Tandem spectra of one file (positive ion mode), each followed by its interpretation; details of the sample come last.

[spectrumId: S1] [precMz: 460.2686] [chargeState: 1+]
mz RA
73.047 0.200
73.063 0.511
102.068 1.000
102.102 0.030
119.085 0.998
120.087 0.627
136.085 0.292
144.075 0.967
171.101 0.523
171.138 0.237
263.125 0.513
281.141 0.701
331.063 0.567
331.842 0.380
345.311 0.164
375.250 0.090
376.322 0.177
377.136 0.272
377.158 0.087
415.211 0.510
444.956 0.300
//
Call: Losses from the precursor: C2H7N to 415.211. Fragments with one fitting formula: 119.085 C9H11+. RT 12.9 min.

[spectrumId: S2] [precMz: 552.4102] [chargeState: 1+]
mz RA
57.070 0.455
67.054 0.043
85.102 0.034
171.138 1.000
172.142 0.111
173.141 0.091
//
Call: Ion formula probably C28H58NO9+. Estimated probability 0.71. RT 12.6 min.
Possible structures for C28H54O9 [M+NH4]+ (probability): CCCCC(CC)C(=O)OCCOCCOCCOCCOCCOCCOC(=O)C(CC)CCCC 31%; CCCCCCCC(=O)OCCOCCOCCOCCOCCOCCOC(=O)C(CC)CCCC 3%; none of these 66%

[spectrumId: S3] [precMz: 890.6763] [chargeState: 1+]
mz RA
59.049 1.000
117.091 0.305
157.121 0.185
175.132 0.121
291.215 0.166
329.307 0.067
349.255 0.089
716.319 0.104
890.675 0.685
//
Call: Fragments with one fitting formula: 117.091 C6H13O2+, 59.049 C3H7O+. RT 12.8 min.

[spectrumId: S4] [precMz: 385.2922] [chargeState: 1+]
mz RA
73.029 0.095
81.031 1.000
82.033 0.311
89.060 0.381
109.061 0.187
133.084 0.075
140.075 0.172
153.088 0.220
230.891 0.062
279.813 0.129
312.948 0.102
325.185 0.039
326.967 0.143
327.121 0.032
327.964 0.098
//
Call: Tentatively 3,6,9,12-Tetraoxatetracosan-1-ol, CCCCCCCCCCCCOCCOCCOCCOCCO or a related isomer (C20H42O5, [M+Na]+). Estimated probability 0.69. RT 13.1 min.

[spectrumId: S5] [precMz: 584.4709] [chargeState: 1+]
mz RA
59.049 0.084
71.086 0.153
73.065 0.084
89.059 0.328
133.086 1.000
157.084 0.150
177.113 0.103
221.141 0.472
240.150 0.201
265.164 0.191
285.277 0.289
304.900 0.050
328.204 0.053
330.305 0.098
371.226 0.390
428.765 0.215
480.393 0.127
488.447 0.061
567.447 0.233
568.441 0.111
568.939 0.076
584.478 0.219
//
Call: Ion formula probably C30H66NO9+. Estimated probability 0.77. RT 12.9 min.

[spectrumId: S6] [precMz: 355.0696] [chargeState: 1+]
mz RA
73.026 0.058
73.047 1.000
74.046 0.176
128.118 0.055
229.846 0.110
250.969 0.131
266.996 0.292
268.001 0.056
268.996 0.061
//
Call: Reads as siloxane background ion. Estimated probability 0.95. RT 12.4 min.

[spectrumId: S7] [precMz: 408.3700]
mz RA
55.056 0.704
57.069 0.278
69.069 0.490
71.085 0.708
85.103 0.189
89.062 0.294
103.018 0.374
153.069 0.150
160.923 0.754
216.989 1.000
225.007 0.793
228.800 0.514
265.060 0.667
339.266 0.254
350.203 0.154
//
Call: Ion formula probably C22H50NO5+. This scan alone may not settle the call. Much of the strong signal is not assigned to this ion. RT 12.9 min.

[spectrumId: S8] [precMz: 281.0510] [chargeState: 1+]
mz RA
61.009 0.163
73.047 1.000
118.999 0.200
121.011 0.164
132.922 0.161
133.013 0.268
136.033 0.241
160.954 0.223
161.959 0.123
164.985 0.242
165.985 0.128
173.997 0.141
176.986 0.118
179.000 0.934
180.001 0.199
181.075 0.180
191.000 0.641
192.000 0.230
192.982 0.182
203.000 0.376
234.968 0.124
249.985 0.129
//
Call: Reads as siloxane background ion. This scan alone may not settle the call. Estimated probability 0.93. RT 12.2 min.

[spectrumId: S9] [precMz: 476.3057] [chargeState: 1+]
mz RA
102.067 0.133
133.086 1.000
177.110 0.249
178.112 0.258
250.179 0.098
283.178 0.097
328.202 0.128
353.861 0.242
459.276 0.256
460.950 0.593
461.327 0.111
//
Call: Likely decaethylene glycol, OCCOCCOCCOCCOCCOCCOCCOCCOCCOCCO (C20H42O11, [M+NH4]+). Much of the strong signal is not assigned to this ion. RT 13.1 min.

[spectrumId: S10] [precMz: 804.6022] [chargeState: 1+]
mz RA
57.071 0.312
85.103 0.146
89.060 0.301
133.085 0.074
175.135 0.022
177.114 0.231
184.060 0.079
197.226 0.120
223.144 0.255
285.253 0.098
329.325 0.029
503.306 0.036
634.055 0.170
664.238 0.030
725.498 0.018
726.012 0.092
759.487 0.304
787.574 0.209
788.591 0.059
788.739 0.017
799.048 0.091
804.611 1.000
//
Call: Losses from the precursor: NH3 to 787.574. Fragments with one fitting formula: 89.060 C4H9O2+. RT 13.0 min.

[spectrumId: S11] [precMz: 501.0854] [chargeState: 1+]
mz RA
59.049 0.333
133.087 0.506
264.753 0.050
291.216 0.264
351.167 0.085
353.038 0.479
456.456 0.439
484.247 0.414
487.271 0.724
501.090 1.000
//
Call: Fragments with one fitting formula: 133.087 C6H13O3+, 59.049 C3H7O+. RT 12.3 min.

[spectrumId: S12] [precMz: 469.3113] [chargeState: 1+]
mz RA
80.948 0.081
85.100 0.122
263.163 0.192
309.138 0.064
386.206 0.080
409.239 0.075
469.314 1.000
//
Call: Ion formula C24H46NaO7+; adduct and structure open. Another ion of the same compound would help confirm this. RT 12.9 min.

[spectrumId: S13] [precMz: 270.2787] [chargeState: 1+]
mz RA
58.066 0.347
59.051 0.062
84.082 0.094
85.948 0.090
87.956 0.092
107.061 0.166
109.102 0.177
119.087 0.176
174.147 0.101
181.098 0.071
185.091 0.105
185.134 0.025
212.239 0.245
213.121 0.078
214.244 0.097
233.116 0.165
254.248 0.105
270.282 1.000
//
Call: Fragments with one fitting formula: 58.066 C3H8N+. RT 12.2 min.

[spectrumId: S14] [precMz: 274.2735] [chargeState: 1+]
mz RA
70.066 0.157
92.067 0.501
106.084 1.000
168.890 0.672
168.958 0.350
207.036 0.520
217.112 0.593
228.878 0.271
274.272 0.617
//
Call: Ion formula probably C16H36NO2+. Much of the strong signal is not assigned to this ion. RT 13.1 min.

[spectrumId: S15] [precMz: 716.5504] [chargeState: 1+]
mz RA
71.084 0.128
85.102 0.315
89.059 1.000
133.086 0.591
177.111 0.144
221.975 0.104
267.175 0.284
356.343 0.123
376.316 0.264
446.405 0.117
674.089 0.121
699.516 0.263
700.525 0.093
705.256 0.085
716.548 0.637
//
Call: Likely formula C36H74O12 ([M+NH4]+, ion C36H78NO12+). Estimated probability 0.74. RT 13.0 min.

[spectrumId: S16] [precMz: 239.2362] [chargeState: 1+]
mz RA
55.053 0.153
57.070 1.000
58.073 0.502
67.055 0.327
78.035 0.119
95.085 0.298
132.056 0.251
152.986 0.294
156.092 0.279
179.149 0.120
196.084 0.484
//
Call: Ion formula C16H31O+; adduct and structure open. Much of the strong signal is not assigned to this ion. RT 12.5 min.

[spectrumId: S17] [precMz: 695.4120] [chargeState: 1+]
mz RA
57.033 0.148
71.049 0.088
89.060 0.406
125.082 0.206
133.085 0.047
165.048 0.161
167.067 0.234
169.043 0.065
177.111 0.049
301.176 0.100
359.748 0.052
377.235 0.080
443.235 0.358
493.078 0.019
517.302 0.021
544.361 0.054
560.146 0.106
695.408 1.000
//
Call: Fragments with one fitting formula: 125.082 C5H9N4+, 89.060 C4H9O2+, 57.033 C3H5O+. RT 12.0 min.

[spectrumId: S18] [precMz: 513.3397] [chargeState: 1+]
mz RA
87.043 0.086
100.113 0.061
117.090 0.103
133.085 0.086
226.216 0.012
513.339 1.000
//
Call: Ion formula probably C26H50NaO8+. This scan alone may not settle the call. Estimated probability 0.71. RT 12.8 min.
Possible structures for C26H50O8 [M+Na]+ (probability): bis[2-(2-butoxyethoxy)ethyl] decanedioate, CCCCOCCOCCOC(=O)CCCCCCCCC(=O)OCCOCCOCCCC 11%; none of these 89%

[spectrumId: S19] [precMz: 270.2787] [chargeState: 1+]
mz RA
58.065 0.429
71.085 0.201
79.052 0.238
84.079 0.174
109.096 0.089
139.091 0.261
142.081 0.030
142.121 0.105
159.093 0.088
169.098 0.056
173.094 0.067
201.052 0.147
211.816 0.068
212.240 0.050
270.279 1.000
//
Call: Ion formula C17H36NO+; adduct and structure open. This scan alone may not settle the call. RT 13.1 min.

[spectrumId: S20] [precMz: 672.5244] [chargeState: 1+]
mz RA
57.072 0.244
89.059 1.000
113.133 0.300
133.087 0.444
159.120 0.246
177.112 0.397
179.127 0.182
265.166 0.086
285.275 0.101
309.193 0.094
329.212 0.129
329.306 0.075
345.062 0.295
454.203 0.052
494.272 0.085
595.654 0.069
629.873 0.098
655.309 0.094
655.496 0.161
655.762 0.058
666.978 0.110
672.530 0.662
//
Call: Losses from the precursor: NH3 to 655.496. Fragments with one fitting formula: 89.059 C4H9O2+. RT 13.0 min.

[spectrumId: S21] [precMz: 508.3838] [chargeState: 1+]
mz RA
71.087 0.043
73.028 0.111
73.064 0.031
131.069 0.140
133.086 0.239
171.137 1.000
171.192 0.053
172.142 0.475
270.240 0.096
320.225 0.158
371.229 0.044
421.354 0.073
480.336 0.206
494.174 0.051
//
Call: Likely formula C26H50O8 ([M+NH4]+, ion C26H54NO8+). This scan alone may not settle the call. Estimated probability 0.91. RT 12.7 min.
Possible structures for C26H50O8 [M+NH4]+ (probability): CCCCC(CC)C(=O)OCCOCCOCCOCCOCCOC(=O)C(CC)CCCC 42%; CCCCCCCC(=O)OCCOCCOCCOCCOCCOC(=O)C(CC)CCCC 3%; none of these 55%

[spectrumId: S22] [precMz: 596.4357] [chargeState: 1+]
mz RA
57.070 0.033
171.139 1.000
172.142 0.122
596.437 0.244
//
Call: Tentatively CCCCCCCC(=O)OCCOCCOCCOCCOCCOCCOCCOC(=O)CCCCCCC (C30H58O10, [M+NH4]+). Estimated probability 0.51. RT 12.4 min.
Possible structures for C30H58O10 [M+NH4]+ (probability): CCCCCCCC(=O)OCCOCCOCCOCCOCCOCCOCCOC(=O)CCCCCCC 51%; CCCCCCCCCC(=O)OCCOCCOCCOCCOCCOCCOCCOC(=O)CCCCC 22%; CCCCCCCC(=O)OCCOCCOCCOCCOCCOCCOCCOC(=O)C(CC)CCCC 4%; none of these 23%

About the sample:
MS platform: 6545 Q-TOF LC/MS
Run type: blank
Dataset: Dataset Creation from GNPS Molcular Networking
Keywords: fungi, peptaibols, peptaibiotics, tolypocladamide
